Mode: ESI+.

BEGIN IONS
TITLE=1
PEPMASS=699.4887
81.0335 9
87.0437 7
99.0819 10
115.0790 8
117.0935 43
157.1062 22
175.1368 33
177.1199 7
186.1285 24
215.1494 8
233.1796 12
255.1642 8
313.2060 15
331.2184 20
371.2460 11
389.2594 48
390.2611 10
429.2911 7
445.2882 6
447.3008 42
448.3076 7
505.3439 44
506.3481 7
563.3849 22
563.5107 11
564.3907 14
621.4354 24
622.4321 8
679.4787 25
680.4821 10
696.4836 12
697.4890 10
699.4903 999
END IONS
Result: Ion formula probably C39H72O8P+. Another ion of the same compound would help confirm this. RT = 9.0 min

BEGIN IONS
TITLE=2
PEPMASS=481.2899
221.1269 53 C12H17N2O2+
367.1472 66 C24H19N2O2+
423.2072 57 C28H27N2O2+ (loss of C4H10)
425.2324 99
426.2316 56
479.2679 232
479.3532 65
481.2884 999 C32H37N2O2+ (precursor)
END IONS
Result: Ion formula probably C32H37N2O2+. This scan alone may not settle the call. RT = 8.3 min.
Ranked candidates for C32H36N2O2 [M+H]+: 4-[4-(4-butoxyanilino)phenyl]-N-(4-butoxyphenyl)aniline, CCCCOc1ccc(Nc2ccc(-c3ccc(Nc4ccc(OCCCC)cc4)cc3)cc2)cc1, p=0.06; CCCCn1c2cc3c(=O)c4c(C)cc(C)cc4n(CCCC)c3cc2c(=O)c2c(C)cc(C)cc21, p=0.05; 2,5,9-tributyl-12H-quinolino[2,3-b]acridine-7,14-dione, CCCCc1ccc2[nH]c3cc4c(=O)c5cc(CCCC)ccc5n(CCCC)c4cc3c(=O)c2c1, p=0.03; other, p=0.86

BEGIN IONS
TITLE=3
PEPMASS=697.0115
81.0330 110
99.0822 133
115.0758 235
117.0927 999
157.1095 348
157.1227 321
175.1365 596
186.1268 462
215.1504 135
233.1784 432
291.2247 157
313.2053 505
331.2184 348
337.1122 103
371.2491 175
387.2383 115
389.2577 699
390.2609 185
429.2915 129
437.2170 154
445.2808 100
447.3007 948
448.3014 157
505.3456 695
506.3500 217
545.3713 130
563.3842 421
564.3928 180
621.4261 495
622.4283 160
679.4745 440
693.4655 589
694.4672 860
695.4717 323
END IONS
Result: Low-mass fragments fit 117.0927 C6H13O2+, 99.0822 C6H11O+. RT = 9.1 min

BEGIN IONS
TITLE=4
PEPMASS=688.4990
81.0314 74
87.0454 155 C4H7O2+
99.0817 145 C6H11O+
108.0870 143
115.0778 169
117.0926 999 C6H13O2+
137.1111 75
157.1093 236
157.1278 233
175.1376 546
186.1281 125 C13H16N+
233.1801 288
234.1806 96
255.1625 102
291.2225 103
313.2038 259
331.2146 215
371.2424 161 C20H35O6+
389.2589 510
390.2620 142
429.2864 144 C23H41O7+
445.2901 84
447.3006 679
448.3103 90
487.3350 109
503.3257 94 C26H47O9+
505.3427 466 C26H49O9+
506.3467 146
561.3653 78 C29H53O10+
563.3828 423 C29H55O10+
564.3839 106
621.4328 330 C36H61O8+ (loss of CH9NO2)
622.4286 136 C35H60NO8+ (loss of C2H10O2)
679.4745 294
680.4786 100
686.4604 161
END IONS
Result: Ion formula probably C37H70NO10+. Another ion of the same compound would help confirm this. RT = 9.0 min

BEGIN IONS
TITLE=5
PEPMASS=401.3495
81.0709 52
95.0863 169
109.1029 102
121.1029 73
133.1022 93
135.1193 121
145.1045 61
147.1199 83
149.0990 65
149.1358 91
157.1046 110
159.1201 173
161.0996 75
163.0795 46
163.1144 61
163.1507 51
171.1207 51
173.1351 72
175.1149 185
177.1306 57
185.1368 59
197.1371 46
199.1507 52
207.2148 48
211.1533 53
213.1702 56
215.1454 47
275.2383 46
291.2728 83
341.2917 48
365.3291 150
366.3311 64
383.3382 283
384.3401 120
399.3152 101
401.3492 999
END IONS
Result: Neutral losses: H2O to 383.3382, 2 H2O to 365.3291. Low-mass fragments fit 121.1029 C9H13+, 109.1029 C8H13+, 95.0863 C7H11+, 81.0709 C6H9+. RT = 8.9 min

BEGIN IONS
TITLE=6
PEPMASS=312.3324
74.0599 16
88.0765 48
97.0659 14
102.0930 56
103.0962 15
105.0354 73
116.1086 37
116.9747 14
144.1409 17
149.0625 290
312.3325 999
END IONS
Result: Low-mass fragments fit 102.0930 C5H12NO+, 88.0765 C4H10NO+, 74.0599 C3H8NO+. RT = 9.2 min

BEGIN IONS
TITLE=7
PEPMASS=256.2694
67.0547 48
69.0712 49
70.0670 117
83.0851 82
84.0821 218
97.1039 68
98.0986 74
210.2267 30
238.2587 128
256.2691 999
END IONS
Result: Neutral losses: H2O to 238.2587, C2H6O to 210.2267. RT = 8.8 min

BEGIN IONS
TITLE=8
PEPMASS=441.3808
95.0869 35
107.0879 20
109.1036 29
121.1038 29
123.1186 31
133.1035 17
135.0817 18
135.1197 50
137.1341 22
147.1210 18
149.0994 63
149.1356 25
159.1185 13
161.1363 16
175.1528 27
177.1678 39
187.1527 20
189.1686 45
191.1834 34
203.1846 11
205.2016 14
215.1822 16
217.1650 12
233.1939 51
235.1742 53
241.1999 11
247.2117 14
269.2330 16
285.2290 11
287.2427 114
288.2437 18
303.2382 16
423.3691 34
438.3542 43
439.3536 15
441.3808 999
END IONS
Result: Neutral losses: H2O to 423.3691. Low-mass fragments fit 137.1341 C10H17+, 123.1186 C9H15+, 95.0869 C7H11+. RT = 8.9 min

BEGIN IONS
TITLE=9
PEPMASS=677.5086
87.0449 68 C4H7O2+
99.0815 65 C6H11O+
108.0882 119
115.0770 74 C6H11O2+
117.0930 155
137.1112 57
157.1260 71
166.1317 48
175.1370 131
233.1786 76
337.1107 418
338.1171 75
365.1433 999
366.1458 197
END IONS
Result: [M+Na]+ of C37H70N2O7; a weak lead is CC(C)CCCCCCCCCCCC(=O)OC(CCCCCCCCCCCC(C)C)CC(=O)NCC(=O)NC(CO)C(=O)O or something close to it. This scan alone may not settle the call. RT = 9.1 min.
Ranked candidates for C37H70N2O7 [M+Na]+: CC(C)CCCCCCCCCCCC(=O)OC(CCCCCCCCCCCC(C)C)CC(=O)NCC(=O)NC(CO)C(=O)O, p=0.53; other, p=0.47

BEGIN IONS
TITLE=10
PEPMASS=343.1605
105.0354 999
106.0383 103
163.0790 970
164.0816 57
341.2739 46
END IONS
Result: Candidate ion formulas, none certain: C18H23N4OS+ (92% of fragment height). RT = 8.7 min

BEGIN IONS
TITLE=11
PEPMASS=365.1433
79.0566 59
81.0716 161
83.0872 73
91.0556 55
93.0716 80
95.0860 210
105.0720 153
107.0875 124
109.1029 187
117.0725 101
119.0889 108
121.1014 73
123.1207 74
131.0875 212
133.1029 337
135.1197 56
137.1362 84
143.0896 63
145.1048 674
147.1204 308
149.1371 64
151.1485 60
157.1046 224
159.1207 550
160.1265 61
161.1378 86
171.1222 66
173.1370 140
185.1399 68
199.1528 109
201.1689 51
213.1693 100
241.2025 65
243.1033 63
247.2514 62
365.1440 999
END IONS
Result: Candidate ion formulas, none certain: C19H25O5S+ (86% of fragment height); C20H21N4OS+ (85% of fragment height). Low-mass fragments fit 151.1485 C11H19+, 109.1029 C8H13+, 95.0860 C7H11+, 93.0716 C7H9+, 83.0872 C6H11+, 81.0716 C6H9+. RT = 8.8 min

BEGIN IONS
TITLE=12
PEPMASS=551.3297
133.0881 12
137.1359 7
209.1249 7
293.2156 8
337.1073 12
340.3287 7
393.1951 10 C24H26FN2O2+
421.1904 15 C25H26FN2O3+
449.2575 99
450.2621 33
451.2747 68
452.2737 16 C32H35FN+ (loss of CH9NO4)
477.2578 119 C29H34FN2O3+ (loss of C4H10O)
478.2574 30
493.2532 16 C29H34FN2O4+ (loss of C4H10)
495.2719 36
496.2802 15 C30H39FNO4+ (loss of C3H5N)
507.3163 7 C31H43N2O4+ (loss of C2HF)
548.3715 10
549.3158 53
549.3904 20
551.3309 999 C33H44FN2O4+ (precursor)
END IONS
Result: Ion C33H44FN2O4+, likely [M+H]+ of C33H43FN2O4; structure open. This scan alone may not settle the call. RT = 8.5 min.
Ranked candidates for C33H43FN2O4 [M+H]+: Cc1nc2c(cc(C3CCC(C)(C)CC3)n2C)c(-c2cc(F)c3c(c2C)CCCO3)c1C(OC(C)(C)C)C(=O)O, p=0.27; other, p=0.73

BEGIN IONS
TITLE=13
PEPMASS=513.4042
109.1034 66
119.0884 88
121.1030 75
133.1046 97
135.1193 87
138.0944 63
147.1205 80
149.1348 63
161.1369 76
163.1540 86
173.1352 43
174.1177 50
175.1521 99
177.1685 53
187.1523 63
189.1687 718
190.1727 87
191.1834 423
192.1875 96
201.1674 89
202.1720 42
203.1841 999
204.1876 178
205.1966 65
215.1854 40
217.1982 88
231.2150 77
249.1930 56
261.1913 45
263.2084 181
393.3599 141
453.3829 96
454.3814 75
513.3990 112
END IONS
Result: Low-mass fragments fit 163.1540 C6H19N4O+, 121.1030 C9H13+. RT = 8.9 min

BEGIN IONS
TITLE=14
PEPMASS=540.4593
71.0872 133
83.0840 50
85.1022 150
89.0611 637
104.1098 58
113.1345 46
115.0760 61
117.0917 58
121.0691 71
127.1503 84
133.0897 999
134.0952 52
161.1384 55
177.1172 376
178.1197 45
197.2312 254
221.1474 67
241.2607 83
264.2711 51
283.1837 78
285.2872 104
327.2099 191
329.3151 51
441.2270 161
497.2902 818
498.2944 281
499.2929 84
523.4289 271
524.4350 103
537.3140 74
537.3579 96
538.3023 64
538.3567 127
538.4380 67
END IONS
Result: Neutral losses: NH3 to 523.4289. Low-mass fragments fit 89.0611 C4H9O2+, 85.1022 C6H13+, 71.0872 C5H11+. Commonly read as 89.0611 (polyethylene glycol unit), though other structures fit. RT = 8.1 min

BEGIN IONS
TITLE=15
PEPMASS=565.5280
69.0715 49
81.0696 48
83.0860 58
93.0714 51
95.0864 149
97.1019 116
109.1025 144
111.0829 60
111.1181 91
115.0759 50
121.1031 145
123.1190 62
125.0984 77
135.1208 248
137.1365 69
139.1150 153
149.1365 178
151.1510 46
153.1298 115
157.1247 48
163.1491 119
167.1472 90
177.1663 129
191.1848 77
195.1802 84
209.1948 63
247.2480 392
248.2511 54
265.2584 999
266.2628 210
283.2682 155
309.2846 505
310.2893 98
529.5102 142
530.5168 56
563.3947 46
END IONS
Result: Neutral losses: 2 H2O to 529.5102. Low-mass fragments fit 163.1491 C12H19+, 111.1181 C8H15+, 109.1025 C8H13+, 97.1019 C7H13+, 95.0864 C7H11+, 93.0714 C7H9+, 83.0860 C6H11+. RT = 8.5 min

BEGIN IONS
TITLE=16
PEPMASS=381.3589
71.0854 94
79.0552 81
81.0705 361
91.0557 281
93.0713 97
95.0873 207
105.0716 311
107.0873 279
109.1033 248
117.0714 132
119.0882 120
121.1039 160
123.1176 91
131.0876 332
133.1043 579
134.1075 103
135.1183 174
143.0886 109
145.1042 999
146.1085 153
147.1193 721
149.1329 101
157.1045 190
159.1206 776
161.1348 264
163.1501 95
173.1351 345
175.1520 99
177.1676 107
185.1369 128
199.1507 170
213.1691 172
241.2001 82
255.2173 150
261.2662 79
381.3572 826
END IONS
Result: Low-mass fragments fit 149.1329 C11H17+, 135.1183 C10H15+, 123.1176 C9H15+, 107.0873 C8H11+, 95.0873 C7H11+, 93.0713 C7H9+, 81.0705 C6H9+, 79.0552 C6H7+, 71.0854 C5H11+. RT = 9.0 min

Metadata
Organism: Homo sapiens
MS platform: maXis
Preparation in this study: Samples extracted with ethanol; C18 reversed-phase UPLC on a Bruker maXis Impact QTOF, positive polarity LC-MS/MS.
Method: C18 RP-UPLC maXis Impact positive mode
Material: feces
Clinical group: healthy late preterm infant
Keywords: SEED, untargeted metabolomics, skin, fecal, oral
